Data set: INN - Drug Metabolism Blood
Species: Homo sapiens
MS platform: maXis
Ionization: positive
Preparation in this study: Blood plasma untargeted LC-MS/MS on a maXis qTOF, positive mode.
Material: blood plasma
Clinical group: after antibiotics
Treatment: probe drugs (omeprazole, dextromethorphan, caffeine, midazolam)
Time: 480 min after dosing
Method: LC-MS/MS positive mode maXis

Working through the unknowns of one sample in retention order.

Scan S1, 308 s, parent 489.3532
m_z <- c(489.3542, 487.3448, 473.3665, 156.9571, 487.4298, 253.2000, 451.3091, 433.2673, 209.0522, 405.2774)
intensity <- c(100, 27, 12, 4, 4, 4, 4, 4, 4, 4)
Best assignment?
Ion formula probably C28H50NaO5+. This ion alone may not settle the call.

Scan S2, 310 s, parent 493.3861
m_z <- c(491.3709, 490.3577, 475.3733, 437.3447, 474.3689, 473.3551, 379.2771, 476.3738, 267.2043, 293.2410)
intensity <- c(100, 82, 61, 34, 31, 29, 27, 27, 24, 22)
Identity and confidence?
Ion formula probably C30H53O5+. This scan alone may not settle the call. Some main peaks are unassigned, so the spectrum may be mixed.

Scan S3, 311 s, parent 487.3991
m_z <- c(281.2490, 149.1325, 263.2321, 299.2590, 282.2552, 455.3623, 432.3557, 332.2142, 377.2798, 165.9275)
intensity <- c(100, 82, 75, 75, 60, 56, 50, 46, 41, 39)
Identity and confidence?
Ion formula probably C28H55O6+. This scan alone may not settle the call. Some main peaks are unassigned, so the spectrum may be mixed.

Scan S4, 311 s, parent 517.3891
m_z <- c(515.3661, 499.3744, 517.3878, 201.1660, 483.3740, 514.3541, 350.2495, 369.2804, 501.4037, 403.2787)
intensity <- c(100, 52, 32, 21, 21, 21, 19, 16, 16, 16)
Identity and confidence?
Ion formula probably C32H53O5+. Some main peaks are unassigned, so the spectrum may be mixed.

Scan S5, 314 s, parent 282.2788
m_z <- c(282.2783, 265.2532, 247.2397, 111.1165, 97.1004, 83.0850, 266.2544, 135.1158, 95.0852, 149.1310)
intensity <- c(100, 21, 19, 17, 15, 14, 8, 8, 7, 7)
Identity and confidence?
Composition C18H36NO+; not identified further.

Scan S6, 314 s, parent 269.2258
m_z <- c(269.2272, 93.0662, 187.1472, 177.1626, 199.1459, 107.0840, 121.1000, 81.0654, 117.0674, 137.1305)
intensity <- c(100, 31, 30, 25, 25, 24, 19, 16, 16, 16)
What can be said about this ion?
Fragments with one fitting formula: 121.1000 C9H13+.

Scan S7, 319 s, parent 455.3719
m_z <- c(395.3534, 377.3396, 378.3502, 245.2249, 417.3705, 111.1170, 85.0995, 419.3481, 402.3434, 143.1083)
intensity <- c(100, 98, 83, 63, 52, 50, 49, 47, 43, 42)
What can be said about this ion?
Ion formula probably C27H51O5+. This scan alone may not settle the call. Some main peaks are unassigned, so the spectrum may be mixed.

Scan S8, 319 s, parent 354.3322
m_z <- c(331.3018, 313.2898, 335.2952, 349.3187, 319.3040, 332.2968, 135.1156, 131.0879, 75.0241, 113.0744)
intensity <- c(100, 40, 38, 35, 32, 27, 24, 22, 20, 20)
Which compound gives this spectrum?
Unknown.

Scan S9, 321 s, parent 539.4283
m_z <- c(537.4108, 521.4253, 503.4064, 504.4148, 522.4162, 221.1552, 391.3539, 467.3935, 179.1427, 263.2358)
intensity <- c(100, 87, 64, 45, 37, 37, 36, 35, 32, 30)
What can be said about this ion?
Ion formula probably C32H59O6+. This scan alone may not settle the call.

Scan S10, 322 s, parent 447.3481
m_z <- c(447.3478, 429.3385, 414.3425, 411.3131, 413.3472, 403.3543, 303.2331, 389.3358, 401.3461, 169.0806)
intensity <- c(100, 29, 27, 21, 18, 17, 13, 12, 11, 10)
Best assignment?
Ion formula probably C28H47O4+. This scan alone may not settle the call.

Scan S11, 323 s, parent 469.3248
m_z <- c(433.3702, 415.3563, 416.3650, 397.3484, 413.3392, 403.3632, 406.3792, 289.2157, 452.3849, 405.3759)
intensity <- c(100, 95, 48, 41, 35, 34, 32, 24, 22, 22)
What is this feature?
Unassigned.

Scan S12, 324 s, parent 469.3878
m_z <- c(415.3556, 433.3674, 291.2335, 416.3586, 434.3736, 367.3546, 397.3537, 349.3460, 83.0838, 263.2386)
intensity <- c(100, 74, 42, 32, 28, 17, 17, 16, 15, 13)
annotation <- c("C28H47O2+", "C28H49O3+", NA, NA, NA, "C24H47O2+", NA, "C24H45O+", NA, NA)
Which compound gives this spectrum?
Ion formula probably C28H53O5+. This scan alone may not settle the call.

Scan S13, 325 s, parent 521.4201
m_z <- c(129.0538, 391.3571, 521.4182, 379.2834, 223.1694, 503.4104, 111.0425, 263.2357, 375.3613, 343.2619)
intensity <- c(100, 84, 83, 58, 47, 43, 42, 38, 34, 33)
annotation <- c("C6H9O3+", "C26H47O2+", "C32H57O5+ precursor", "C23H39O4+", "C14H23O2+", NA, NA, "C18H31O+", "C26H47O+", NA)
Which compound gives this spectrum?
Ion formula probably C32H57O5+. This scan alone may not settle the call.

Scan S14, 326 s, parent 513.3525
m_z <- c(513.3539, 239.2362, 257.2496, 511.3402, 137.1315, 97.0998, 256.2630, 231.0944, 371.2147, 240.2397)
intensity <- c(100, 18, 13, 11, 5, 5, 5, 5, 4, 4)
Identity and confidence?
Ion formula probably C30H50NaO5+. This ion alone may not settle the call.

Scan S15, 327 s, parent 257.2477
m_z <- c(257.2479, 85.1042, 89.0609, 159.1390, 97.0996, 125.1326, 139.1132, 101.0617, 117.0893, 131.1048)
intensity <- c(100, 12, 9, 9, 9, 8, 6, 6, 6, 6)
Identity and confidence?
Composition C16H33O2+; not identified further.

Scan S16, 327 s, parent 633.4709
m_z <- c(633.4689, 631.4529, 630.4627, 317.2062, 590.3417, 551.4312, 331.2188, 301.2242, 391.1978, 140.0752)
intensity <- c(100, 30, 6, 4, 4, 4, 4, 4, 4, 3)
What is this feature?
Ion formula probably C36H66NaO7+. This scan alone may not settle the call.

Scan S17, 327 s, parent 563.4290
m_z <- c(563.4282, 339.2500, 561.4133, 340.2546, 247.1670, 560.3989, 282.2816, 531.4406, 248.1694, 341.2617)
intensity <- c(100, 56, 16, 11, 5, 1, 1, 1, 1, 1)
annotation <- c("C32H60NaO6+ precursor", "C18H36NaO4+", NA, NA, "C14H24NaO2+", NA, NA, NA, NA, NA)
Annotation?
Ion C32H60NaO6+, likely [M+Na]+ of C32H60O6; structure open.

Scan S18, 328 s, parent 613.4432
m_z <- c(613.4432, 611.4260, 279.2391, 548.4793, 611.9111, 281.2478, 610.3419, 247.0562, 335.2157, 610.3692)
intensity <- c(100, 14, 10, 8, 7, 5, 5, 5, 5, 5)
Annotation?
Ion formula probably C38H61O6+. This scan alone may not settle the call.

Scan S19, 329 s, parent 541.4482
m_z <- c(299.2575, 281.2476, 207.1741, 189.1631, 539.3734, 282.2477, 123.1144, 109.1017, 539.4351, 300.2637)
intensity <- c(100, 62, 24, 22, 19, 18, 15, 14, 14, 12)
annotation <- c("C18H35O3+", "C18H33O2+", "C14H23O+", "C14H21+", NA, NA, NA, "C8H13+", NA, NA)
What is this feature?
Ion formula probably C32H61O6+. This scan alone may not settle the call.

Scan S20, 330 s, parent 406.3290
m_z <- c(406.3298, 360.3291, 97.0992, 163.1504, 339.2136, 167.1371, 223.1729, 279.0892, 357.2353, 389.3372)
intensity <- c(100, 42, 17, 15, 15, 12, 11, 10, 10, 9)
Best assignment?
Ion formula probably C23H45NNaO3+. This ion alone may not settle the call.

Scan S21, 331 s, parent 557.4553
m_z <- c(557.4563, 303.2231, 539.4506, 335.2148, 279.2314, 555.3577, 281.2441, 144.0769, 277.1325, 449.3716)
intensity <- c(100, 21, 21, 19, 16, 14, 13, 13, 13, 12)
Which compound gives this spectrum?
Composition C36H61O4+; not identified further. This scan alone may not settle the call.

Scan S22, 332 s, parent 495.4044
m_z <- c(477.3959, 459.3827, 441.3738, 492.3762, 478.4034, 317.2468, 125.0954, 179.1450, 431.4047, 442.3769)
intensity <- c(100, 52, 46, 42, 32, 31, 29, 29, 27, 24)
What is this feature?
Ion formula probably C30H55O5+.

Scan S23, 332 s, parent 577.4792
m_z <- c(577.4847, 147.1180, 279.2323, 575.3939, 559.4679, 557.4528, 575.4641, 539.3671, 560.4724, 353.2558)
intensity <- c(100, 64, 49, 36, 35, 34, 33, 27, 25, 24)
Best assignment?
Losses from the precursor: H2O to 559.4679.

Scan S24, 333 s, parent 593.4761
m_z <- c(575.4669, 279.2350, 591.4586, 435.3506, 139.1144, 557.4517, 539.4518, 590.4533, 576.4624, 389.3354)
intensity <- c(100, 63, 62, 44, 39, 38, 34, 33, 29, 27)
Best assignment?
Ion formula probably C36H65O6+.

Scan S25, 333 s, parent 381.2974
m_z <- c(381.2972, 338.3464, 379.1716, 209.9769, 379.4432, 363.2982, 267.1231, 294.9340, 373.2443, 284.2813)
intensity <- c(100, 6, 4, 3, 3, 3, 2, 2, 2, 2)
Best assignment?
Composition C21H42NaO4+; not identified further. This ion alone may not settle the call.

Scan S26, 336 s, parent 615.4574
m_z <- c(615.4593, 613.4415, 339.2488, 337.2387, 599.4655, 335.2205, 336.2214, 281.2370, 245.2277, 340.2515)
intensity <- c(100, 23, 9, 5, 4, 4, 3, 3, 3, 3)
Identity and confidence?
Ion formula probably C36H64NaO6+. This scan alone may not settle the call.

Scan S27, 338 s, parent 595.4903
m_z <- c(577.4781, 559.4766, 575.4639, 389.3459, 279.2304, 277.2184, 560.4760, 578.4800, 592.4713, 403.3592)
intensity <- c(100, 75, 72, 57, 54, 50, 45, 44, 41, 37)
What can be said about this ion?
Ion formula probably C36H67O6+. This scan alone may not settle the call.

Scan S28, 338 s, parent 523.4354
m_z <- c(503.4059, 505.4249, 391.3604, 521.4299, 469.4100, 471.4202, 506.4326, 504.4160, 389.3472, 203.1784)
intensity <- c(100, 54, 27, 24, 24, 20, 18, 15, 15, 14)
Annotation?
Ion formula probably C32H59O5+.

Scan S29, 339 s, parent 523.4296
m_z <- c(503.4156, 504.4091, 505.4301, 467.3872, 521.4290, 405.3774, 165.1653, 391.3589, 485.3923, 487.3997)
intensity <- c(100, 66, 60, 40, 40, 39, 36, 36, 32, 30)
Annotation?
No confident match or formula.

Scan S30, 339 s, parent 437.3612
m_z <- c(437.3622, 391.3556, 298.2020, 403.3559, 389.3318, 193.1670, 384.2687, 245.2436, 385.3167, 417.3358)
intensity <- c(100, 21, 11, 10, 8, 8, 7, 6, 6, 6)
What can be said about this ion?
Ion formula probably C27H49O4+. This scan alone may not settle the call.

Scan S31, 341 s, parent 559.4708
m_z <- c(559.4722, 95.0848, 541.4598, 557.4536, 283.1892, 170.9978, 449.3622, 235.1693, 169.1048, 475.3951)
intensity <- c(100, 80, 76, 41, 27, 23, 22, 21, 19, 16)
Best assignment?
Ion formula probably C36H63O4+.

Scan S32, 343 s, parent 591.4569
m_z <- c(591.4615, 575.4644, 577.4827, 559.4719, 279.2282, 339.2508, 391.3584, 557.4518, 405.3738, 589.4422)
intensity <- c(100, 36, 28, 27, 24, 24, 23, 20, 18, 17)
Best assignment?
Unassigned.

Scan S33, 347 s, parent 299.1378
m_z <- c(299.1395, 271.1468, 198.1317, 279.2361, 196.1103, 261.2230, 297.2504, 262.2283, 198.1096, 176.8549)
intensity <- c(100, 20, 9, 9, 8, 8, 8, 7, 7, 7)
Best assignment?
Ion formula probably C17H19N2O3+. This scan alone may not settle the call.

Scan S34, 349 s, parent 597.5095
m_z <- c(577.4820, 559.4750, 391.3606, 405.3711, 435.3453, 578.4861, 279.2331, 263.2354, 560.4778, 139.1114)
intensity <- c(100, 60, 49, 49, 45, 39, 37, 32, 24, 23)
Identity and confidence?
Ion formula probably C36H69O6+. This scan alone may not settle the call.
